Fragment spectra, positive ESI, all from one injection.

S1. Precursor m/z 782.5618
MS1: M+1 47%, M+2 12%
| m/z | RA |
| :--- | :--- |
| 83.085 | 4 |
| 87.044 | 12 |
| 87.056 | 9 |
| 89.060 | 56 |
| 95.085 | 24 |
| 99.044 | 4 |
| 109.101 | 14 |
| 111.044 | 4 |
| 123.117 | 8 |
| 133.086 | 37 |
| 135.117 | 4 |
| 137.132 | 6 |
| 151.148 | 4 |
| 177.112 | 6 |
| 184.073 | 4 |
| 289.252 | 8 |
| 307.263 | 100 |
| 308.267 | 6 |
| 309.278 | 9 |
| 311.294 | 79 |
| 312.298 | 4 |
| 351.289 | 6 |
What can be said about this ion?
Low-mass fragments fit 137.132 C10H17+, 133.086 C6H13O3+, 123.117 C9H15+, 109.101 C8H13+, 95.085 C7H11+, 89.060 C4H9O2+, 87.056 C3H7N2O+, 87.044 C4H7O2+. Commonly read as 133.086 (polyethylene glycol unit), 89.060 (polyethylene glycol unit), though other structures fit. Elutes at 7.0 min. CE 30.

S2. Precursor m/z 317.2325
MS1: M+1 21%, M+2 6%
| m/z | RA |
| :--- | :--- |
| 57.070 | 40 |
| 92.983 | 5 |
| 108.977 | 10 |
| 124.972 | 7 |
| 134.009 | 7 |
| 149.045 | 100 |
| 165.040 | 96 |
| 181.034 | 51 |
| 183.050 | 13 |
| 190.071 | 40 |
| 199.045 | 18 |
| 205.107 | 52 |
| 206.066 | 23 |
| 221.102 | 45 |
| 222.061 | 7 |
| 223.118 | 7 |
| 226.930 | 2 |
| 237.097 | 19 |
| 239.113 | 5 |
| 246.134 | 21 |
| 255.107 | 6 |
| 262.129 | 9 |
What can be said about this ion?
Low-mass fragments fit 149.045 C5H9O5+, 57.070 C4H9+. Elutes at 7.0 min. CE 30.

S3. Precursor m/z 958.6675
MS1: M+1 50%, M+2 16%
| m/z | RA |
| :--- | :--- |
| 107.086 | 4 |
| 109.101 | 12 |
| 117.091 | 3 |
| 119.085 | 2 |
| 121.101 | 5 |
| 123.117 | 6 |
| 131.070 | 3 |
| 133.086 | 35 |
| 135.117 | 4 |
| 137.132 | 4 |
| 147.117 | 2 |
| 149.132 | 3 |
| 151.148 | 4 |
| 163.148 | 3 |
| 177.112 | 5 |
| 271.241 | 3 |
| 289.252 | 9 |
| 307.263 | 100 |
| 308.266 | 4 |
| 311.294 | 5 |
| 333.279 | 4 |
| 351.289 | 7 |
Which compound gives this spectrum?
Low-mass fragments fit 133.086 C6H13O3+, 123.117 C9H15+, 109.101 C8H13+. Commonly read as 133.086 (polyethylene glycol unit), though other structures fit. Elutes at 7.0 min. CE 30.

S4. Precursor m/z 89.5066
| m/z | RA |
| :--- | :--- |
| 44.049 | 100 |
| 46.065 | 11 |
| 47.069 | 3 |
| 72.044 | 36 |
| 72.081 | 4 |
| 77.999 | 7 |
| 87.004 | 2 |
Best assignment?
Unknown. Elutes at 7.0 min. CE 30.

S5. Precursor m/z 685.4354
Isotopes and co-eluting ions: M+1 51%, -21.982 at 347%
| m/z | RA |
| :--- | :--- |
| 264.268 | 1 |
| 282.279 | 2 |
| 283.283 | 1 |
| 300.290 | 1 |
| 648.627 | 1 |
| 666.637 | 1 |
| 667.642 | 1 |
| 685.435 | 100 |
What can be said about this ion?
The ion is C42H63NaO4P+. Another ion of the same compound would help confirm this. Elutes at 7.0 min. CE 30.

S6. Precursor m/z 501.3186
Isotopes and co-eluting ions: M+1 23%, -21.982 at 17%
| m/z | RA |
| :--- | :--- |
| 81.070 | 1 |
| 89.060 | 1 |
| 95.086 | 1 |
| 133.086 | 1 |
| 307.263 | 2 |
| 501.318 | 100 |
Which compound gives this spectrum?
C28H46NaO6+; most likely C28H46O6 as [M+Na]+. No structure assigned. Class: Prenol lipids. Another ion of the same compound would help confirm this. Elutes at 7.0 min. CE 30.
Peak assignments: 81.070: C6H9+; 95.086: C7H11+; 307.263: C20H35O2+; 501.318: C28H46NaO6+ precursor

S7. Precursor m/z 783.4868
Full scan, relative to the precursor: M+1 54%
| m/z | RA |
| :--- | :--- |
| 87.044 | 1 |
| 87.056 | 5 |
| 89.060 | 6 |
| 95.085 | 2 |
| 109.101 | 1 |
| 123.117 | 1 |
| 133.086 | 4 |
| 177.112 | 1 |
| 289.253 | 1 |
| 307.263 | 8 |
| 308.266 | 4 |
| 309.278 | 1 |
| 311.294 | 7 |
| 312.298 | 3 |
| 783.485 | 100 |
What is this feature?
Low-mass fragments fit 133.086 C6H13O3+, 123.117 C9H15+, 109.101 C8H13+, 95.085 C7H11+, 89.060 C4H9O2+, 87.056 C3H7N2O+, 87.044 C4H7O2+. Commonly read as 133.086 (polyethylene glycol unit), 89.060 (polyethylene glycol unit), though other structures fit. Elutes at 7.0 min. CE 30.

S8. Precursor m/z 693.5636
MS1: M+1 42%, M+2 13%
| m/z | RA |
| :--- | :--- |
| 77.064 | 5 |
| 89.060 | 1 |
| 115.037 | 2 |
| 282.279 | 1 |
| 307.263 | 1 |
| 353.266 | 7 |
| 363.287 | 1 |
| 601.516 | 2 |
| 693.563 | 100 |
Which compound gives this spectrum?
Best ion formula, uncertain: C40H78NaO7+. Elutes at 7.0 min. CE 30.
Peak assignments: 115.037: C3H8NaO3+; 307.263: C20H35O2+; 353.266: C19H38NaO4+; 363.287: C21H40NaO3+; 601.516: C37H70NaO4+ (C3H8O3 lost); 693.563: C40H78NaO7+ precursor

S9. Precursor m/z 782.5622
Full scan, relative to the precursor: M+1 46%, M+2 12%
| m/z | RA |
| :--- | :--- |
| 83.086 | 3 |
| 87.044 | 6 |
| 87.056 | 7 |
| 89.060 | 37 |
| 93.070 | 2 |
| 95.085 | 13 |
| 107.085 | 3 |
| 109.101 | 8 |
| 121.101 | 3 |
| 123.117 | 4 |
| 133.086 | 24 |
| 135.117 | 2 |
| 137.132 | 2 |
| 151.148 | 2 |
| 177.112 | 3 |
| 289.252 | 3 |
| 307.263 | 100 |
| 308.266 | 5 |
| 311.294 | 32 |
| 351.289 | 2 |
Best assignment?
C40H80NO13+; most likely C40H76O13 as [M+NH4]+. No structure assigned. This scan alone may not settle the call. Elutes at 7.0 min. CE 30.
Peak assignments: 87.044: C4H7O2+; 89.060: C4H9O2+; 95.085: C7H11+; 109.101: C8H13+; 133.086: C6H13O3+; 307.263: C20H35O2+; 311.294: C20H39O2+
Possible structures for C40H76O13 [M+NH4]+ (probability): CCCCCC=CCC=CCCCCCCCC(=O)OCCOCCOCCOCCOCCOCCOCCOCCOCCOCCOCCO (in silico) 0.14; none of these 0.86

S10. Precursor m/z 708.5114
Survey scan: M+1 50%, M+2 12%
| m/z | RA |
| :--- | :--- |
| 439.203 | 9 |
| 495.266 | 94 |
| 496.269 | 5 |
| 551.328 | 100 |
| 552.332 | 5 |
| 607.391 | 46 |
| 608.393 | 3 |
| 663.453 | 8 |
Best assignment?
Ranked ion formulas (unconfirmed): C44H71NO4P+ (84% of fragment height). Elutes at 7.0 min. CE 30.

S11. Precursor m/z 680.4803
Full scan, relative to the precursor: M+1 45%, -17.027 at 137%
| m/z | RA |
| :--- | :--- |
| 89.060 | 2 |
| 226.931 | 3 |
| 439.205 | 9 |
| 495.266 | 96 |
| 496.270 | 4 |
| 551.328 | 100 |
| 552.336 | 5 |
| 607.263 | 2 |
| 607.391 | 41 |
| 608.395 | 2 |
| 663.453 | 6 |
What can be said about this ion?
[M+NH4]+ of C42H63O4P; best candidate, uncertain: Tris(2,4-di-tert-butylphenyl)phosphate, CC(C)(C)c1ccc(OP(=O)(Oc2ccc(C(C)(C)C)cc2C(C)(C)C)Oc2ccc(C(C)(C)C)cc2C(C)(C)C)c(C(C)(C)C)c1. Class: Organic phosphoric acids and derivatives. Elutes at 7.0 min. CE 30.
Peak assignments: 495.266: C30H40O4P+; 551.328: C34H48O4P+; 607.391: C38H56O4P+ (C4H11N lost); 663.453: C42H64O4P+ (NH3 lost)
Possible structures for C42H63O4P [M+NH4]+ (probability): Tris(2,4-di-tert-butylphenyl)phosphate, CC(C)(C)c1ccc(OP(=O)(Oc2ccc(C(C)(C)C)cc2C(C)(C)C)Oc2ccc(C(C)(C)C)cc2C(C)(C)C)c(C(C)(C)C)c1 0.63; none of these 0.37

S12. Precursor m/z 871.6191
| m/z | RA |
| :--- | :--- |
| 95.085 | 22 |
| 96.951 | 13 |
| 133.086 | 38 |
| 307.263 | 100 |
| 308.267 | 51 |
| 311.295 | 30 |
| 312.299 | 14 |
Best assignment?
Low-mass fragments fit 133.086 C6H13O3+, 95.085 C7H11+. Commonly read as 133.086 (polyethylene glycol unit), though other structures fit. The spectrum may be mixed. Elutes at 7.0 min. CE 30.

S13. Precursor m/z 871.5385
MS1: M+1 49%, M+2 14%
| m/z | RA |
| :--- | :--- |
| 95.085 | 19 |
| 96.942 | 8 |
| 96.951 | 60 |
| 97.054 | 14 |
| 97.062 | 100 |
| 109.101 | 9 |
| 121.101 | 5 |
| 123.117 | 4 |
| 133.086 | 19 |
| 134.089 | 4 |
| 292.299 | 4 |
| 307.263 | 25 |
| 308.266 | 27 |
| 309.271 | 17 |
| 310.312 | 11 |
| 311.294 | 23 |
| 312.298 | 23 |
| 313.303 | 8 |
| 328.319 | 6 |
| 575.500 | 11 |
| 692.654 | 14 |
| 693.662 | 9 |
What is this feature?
Low-mass fragments fit 133.086 C6H13O3+, 121.101 C9H13+, 109.101 C8H13+, 95.085 C7H11+. Commonly read as 133.086 (polyethylene glycol unit), though other structures fit. Elutes at 7.0 min. CE 30.

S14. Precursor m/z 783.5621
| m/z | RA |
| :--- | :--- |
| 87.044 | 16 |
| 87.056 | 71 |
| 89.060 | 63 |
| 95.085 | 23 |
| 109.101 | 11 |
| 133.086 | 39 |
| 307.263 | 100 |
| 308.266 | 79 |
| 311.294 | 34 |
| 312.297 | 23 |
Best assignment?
Low-mass fragments fit 133.086 C6H13O3+, 109.101 C8H13+, 95.085 C7H11+, 89.060 C4H9O2+, 87.056 C3H7N2O+, 87.044 C4H7O2+. Commonly read as 133.086 (polyethylene glycol unit), 89.060 (polyethylene glycol unit), though other structures fit. The spectrum may be mixed. Elutes at 7.0 min. CE 30.

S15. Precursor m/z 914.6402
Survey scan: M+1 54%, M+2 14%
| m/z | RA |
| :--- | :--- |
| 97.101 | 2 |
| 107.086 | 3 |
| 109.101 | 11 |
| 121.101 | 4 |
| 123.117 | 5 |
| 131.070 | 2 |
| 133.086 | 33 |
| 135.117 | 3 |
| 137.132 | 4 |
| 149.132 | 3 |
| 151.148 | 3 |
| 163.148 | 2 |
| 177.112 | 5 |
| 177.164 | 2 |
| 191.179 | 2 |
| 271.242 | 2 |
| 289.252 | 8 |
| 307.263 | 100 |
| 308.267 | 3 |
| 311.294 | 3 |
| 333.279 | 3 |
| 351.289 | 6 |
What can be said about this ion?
Low-mass fragments fit 133.086 C6H13O3+, 123.117 C9H15+, 109.101 C8H13+. Commonly read as 133.086 (polyethylene glycol unit), though other structures fit. Elutes at 7.0 min. CE 30.

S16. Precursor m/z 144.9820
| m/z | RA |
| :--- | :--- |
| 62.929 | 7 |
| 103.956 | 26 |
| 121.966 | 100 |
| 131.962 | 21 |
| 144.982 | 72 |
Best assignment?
Likely inorganic or metal-containing ion. Elutes at 7.0 min. CE 30.

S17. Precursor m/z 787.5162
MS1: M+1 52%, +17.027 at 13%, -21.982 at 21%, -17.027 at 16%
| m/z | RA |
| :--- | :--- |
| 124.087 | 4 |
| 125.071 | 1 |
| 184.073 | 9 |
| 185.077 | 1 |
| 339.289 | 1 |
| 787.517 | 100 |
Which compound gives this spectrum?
Low-mass fragments fit 125.071 C6H9N2O+, 124.087 C6H10N3+. Elutes at 7.0 min. CE 30.

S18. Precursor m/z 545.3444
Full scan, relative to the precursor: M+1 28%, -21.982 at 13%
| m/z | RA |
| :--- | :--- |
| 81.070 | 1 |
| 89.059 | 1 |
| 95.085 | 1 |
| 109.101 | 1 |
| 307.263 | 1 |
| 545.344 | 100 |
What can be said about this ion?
[M+Na]+ of C30H50O7; best candidate, uncertain: CC(C)C1=CC2=CCC3C(C)(C(=O)OCCOCCOCCOCCOCCO)CCCC3(C)C2CC1. Another ion of the same compound would help confirm this. Elutes at 7.0 min. CE 30.
Peak assignments: 81.070: C6H9+; 95.085: C7H11+; 109.101: C8H13+; 307.263: C20H35O2+; 545.344: C30H50NaO7+ precursor

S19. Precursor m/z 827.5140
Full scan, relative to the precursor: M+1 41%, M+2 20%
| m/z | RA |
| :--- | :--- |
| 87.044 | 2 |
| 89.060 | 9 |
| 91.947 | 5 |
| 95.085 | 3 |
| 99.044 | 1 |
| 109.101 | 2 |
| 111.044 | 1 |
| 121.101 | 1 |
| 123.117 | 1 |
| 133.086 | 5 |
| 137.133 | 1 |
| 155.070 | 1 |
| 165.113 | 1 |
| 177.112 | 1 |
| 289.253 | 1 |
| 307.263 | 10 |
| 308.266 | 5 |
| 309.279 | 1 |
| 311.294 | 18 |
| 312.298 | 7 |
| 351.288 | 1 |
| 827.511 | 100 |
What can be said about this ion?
C42H76NaO14+; most likely C42H76O14 as [M+Na]+. No structure assigned. Another ion of the same compound would help confirm this. Elutes at 6.9 min. CE 30.
Peak assignments: 87.044: C4H7O2+; 89.060: C4H9O2+; 95.085: C7H11+; 99.044: C5H7O2+; 109.101: C8H13+; 111.044: C6H7O2+; 123.117: C9H15+; 133.086: C6H13O3+; 177.112: C8H17O4+; 289.253: C20H33O+; 307.263: C20H35O2+; 311.294: C20H39O2+; 827.511: C42H76NaO14+ precursor

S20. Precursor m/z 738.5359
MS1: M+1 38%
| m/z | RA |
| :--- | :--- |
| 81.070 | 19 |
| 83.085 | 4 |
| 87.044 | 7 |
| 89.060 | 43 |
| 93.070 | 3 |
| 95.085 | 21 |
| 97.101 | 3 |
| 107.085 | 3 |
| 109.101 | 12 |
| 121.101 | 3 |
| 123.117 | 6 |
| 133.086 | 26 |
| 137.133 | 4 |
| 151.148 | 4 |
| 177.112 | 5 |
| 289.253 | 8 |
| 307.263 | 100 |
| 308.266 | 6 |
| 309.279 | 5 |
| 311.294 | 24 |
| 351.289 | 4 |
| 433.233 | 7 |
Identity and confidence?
Tentatively CCCCCC=CCC=CCCCCCCCC(=O)OCCOCCOCCOCCOCCOCCOCCOCCOCCOCCO or a related isomer (C38H72O12, [M+NH4]+). Elutes at 7.0 min. CE 30.
Peak assignments: 81.070: C6H9+; 83.085: C6H11+; 87.044: C4H7O2+; 89.060: C4H9O2+; 95.085: C7H11+; 109.101: C8H13+; 123.117: C9H15+; 133.086: C6H13O3+; 137.133: C10H17+; 151.148: C11H19+; 177.112: C8H17O4+; 289.253: C20H33O+; 307.263: C20H35O2+; 309.279: C20H37O2+; 311.294: C20H39O2+; 351.289: C22H39O3+
Possible structures for C38H72O12 [M+NH4]+ (probability): CCCCCC=CCC=CCCCCCCCC(=O)OCCOCCOCCOCCOCCOCCOCCOCCOCCOCCO 0.64; none of these 0.36

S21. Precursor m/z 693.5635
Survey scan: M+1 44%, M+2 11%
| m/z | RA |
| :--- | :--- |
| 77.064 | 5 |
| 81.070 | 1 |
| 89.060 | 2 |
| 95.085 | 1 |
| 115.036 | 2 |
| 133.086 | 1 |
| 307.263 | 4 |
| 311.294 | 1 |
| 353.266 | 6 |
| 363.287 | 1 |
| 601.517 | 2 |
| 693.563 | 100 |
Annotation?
Best ion formula, uncertain: C40H78NaO7+. Elutes at 7.0 min. CE 30.
Peak assignments: 81.070: C6H9+; 95.085: C7H11+; 115.036: C3H8NaO3+; 307.263: C20H35O2+; 311.294: C20H39O2+; 353.266: C19H38NaO4+; 363.287: C21H40NaO3+; 693.563: C40H78NaO7+ precursor

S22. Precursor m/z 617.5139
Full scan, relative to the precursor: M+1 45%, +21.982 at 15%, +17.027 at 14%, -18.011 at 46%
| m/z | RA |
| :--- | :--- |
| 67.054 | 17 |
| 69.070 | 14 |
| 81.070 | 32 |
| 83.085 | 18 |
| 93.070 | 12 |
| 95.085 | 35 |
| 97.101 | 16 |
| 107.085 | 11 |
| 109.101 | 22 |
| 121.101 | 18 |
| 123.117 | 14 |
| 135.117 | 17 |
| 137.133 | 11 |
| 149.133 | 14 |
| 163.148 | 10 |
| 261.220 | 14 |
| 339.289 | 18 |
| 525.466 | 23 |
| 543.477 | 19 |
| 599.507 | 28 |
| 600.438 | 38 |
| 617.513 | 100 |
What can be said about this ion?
Best ion formula, uncertain: C39H69O5+. Elutes at 6.9 min. CE 30.
Peak assignments: 67.054: C5H7+; 69.070: C5H9+; 81.070: C6H9+; 83.085: C6H11+; 93.070: C7H9+; 95.085: C7H11+; 97.101: C7H13+; 107.085: C8H11+; 109.101: C8H13+; 121.101: C9H13+; 123.117: C9H15+; 135.117: C10H15+; 137.133: C10H17+; 149.133: C11H17+; 163.148: C12H19+; 261.220: C18H29O+; 339.289: C21H39O3+; 525.466: C36H61O2+ (C3H8O3 lost); 543.477: C36H63O3+ (C3H6O2 lost); 617.513: C39H69O5+ precursor

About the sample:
Species: Lacticaseibacillus casei
Instrument: Thermo Orbitrap Exploris 120
Treatment: hydrogen peroxide oxidative stress
Time: 2 hours
Method: positive ion mode, reversed phase
Medium: MRS
Material: bacterial cells
Genotype: evolved strain
Dose: 1.5 mM
Project: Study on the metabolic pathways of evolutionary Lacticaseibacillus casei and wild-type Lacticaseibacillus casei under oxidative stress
